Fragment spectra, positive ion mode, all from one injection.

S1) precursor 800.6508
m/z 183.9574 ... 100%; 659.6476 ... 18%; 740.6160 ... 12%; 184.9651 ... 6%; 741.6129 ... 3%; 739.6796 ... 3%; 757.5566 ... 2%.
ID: Best ion formula, uncertain: C46H91NO7P+. A better scan would help confirm this. It comes off at 61.5 min.

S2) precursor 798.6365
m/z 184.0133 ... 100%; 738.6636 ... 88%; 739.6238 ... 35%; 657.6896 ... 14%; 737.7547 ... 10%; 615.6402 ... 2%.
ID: Tentatively the lipid PC O-38:3 (C46H88NO7P, [M+H]+). A better scan would help confirm this. It comes off at 61.3 min.

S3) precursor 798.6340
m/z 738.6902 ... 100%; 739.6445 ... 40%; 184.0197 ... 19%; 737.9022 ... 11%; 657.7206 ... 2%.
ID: Best ion formula, uncertain: C46H89NO7P+. A better scan would help confirm this. Some main peaks are unassigned, so the spectrum may be mixed. It comes off at 62.3 min.

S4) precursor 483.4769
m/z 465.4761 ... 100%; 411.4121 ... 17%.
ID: Best ion formula, uncertain: C31H63O3+. This ion alone may not settle the call. Some main peaks are unassigned, so the spectrum may be mixed. It comes off at 62.7 min.

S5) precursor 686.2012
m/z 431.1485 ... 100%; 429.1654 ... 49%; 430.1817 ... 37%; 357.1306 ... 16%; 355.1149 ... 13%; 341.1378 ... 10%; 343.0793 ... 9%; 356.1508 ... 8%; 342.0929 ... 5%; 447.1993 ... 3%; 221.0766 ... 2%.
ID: Reads as siloxane background ion. A better scan would help confirm this. It comes off at 61.3 min.

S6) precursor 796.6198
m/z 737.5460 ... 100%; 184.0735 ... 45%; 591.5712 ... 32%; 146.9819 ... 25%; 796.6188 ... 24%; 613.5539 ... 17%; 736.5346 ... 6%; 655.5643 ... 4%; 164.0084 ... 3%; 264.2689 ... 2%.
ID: Best ion formula, uncertain: C44H88NNaO7P+. It comes off at 61.5 min.
Peak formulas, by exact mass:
796.6188 precursor
737.5460 C41H79NaO7P+ (C3H9N lost)
146.9819 C2H5NaO4P+

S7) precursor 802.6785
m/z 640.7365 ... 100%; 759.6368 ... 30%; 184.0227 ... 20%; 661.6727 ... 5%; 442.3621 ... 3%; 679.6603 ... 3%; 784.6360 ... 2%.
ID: Best ion formula, uncertain: C46H92NO9+. A better scan would help confirm this. Some main peaks are unassigned, so the spectrum may be mixed. It comes off at 61.4 min.

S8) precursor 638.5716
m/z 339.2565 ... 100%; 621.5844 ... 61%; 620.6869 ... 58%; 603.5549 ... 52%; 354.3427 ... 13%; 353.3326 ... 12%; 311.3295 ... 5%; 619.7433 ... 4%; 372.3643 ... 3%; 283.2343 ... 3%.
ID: The ion is C39H76NO5+. A better scan would help confirm this. It comes off at 61.5 min.

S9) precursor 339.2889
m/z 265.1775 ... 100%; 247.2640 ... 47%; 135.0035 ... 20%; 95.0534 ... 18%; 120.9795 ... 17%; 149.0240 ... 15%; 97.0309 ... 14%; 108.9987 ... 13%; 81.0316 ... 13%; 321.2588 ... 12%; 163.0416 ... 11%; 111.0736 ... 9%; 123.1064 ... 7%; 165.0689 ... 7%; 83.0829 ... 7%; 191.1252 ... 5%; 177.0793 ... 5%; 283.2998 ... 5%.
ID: Best ion formula, uncertain: C21H39O3+. A better scan would help confirm this. It comes off at 61.4 min.

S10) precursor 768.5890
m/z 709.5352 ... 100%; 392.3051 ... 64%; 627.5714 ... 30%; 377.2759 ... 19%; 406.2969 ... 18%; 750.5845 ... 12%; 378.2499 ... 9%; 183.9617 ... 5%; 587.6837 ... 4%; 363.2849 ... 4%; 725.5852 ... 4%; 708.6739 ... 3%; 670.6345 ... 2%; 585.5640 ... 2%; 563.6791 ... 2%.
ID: Best ion formula, uncertain: C44H83NO7P+. It comes off at 61.2 min.

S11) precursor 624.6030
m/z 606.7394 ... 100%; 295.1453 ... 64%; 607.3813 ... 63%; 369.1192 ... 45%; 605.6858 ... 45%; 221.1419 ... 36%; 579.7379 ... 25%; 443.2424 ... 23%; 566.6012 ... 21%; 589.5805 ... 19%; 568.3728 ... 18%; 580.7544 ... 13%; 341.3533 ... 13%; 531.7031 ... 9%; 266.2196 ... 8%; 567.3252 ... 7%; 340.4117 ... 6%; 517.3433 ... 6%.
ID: Reads as siloxane background ion. A better scan would help confirm this. It comes off at 61.7 min.

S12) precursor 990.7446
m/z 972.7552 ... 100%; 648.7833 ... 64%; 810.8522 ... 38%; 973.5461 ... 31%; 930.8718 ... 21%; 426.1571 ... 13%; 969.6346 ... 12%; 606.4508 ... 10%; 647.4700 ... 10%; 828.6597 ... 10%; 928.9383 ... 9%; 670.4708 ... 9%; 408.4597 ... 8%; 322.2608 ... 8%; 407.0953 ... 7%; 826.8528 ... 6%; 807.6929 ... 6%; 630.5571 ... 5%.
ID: Best ion formula, uncertain: C54H104NO14+. This ion alone may not settle the call. It comes off at 61.6 min.

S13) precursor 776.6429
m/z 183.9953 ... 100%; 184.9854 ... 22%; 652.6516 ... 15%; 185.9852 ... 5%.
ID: Best ion formula, uncertain: C44H89NO7P+. The selected precursor is its M+2 isotope peak. It comes off at 62.4 min.

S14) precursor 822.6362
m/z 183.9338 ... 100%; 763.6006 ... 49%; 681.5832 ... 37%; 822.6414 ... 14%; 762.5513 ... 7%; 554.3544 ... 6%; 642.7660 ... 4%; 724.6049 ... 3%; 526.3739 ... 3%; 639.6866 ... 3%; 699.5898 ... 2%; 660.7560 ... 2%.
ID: Best ion formula, uncertain: C48H89NO7P+. A better scan would help confirm this. Some main peaks are unassigned, so the spectrum may be mixed. It comes off at 61.2 min.

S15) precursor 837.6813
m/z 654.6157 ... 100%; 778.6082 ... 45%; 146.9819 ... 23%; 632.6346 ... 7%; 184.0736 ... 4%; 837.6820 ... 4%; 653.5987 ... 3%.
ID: Likely the lipid SM 42:1;O2 (C47H95N2O6P, [M+Na]+). It comes off at 62.2 min.
Peak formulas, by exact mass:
837.6820 precursor
778.6082 C44H86NNaO6P+ (C3H9N lost)
654.6157 C42H81NNaO2+ (C5H14NO4P lost)
632.6346 C42H82NO2+
146.9819 C2H5NaO4P+

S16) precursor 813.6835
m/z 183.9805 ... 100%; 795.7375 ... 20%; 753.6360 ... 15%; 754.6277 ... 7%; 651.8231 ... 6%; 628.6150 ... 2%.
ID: Best ion formula, uncertain: C47H94N2O6P+. A better scan would help confirm this. It comes off at 62.2 min.

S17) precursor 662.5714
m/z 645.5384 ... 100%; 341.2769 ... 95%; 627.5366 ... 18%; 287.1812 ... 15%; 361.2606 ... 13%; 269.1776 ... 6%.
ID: Best ion formula, uncertain: C41H76NO5+. It comes off at 61.7 min.

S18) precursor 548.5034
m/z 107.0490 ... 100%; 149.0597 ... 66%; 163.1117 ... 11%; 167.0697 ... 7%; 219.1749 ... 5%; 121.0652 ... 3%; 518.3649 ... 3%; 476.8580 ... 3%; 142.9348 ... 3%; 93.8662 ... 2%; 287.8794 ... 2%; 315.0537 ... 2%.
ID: Likely Irganox 1076, CCCCCCCCCCCCCCCCCCOC(=O)CCc1cc(C(C)(C)C)c(O)c(C(C)(C)C)c1 or a close isomer (C35H62O3, [M+NH4]+). It comes off at 62.2 min.
Chance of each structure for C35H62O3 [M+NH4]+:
Irganox 1076, CCCCCCCCCCCCCCCCCCOC(=O)CCc1cc(C(C)(C)C)c(O)c(C(C)(C)C)c1: 81%
none of these: 19%
Peak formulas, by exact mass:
219.1749 C15H23O+
167.0697 C9H11O3+
163.1117 C11H15O+
149.0597 C9H9O2+
107.0490 C7H7O+

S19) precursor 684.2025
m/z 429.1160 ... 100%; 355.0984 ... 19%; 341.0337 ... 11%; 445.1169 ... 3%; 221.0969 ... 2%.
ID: Reads as siloxane background ion. A better scan would help confirm this. It comes off at 61.2 min.

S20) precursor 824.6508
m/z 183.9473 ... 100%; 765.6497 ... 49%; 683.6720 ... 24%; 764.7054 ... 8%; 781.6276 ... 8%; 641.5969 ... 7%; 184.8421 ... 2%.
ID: Best ion formula, uncertain: C48H91NO7P+. A better scan would help confirm this. Some main peaks are unassigned, so the spectrum may be mixed. It comes off at 61.8 min.

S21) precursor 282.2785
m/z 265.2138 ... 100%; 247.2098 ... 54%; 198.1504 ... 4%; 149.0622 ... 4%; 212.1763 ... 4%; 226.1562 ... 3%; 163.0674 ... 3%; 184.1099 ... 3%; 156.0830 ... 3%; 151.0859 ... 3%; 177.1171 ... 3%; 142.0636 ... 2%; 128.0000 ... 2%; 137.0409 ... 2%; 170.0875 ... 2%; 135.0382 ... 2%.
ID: The ion is C18H36NO+. A better scan would help confirm this. Some main peaks are unassigned, so the spectrum may be mixed. It comes off at 62.4 min.

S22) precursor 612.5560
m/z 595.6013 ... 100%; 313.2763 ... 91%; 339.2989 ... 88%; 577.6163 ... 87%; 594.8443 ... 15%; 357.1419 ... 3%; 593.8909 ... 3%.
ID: The ion is C37H74NO5+. Some main peaks are unassigned, so the spectrum may be mixed. It comes off at 61.2 min.

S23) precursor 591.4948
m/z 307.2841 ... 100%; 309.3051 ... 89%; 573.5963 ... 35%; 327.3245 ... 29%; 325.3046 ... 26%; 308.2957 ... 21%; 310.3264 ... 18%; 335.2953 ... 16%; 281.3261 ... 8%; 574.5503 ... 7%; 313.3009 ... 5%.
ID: The ion is C35H68NaO5+. A better scan would help confirm this. It comes off at 61.2 min.

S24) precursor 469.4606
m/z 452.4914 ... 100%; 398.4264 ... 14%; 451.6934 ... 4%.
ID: Best ion formula, uncertain: C30H61O3+. A better scan would help confirm this. Some main peaks are unassigned, so the spectrum may be mixed. It comes off at 61.4 min.

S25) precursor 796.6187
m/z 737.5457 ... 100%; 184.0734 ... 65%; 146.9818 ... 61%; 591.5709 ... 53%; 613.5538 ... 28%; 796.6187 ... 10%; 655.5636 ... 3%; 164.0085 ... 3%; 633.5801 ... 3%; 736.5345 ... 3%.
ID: Best ion formula, uncertain: C44H88NNaO7P+. Class: Glycerophospholipids. It comes off at 62.5 min.
Peak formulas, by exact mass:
796.6187 precursor
737.5457 C41H79NaO7P+ (C3H9N lost)
146.9818 C2H5NaO4P+

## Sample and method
Organism or sample type: Homo sapiens
MS platform: LTQ Orbitrap Velos
Sample metadata: treatment: MERS-CoV delta4b mutant infection; material: Calu-3 2B4 cells; method: lipidomics, positive mode; time: 3 hours
Dataset: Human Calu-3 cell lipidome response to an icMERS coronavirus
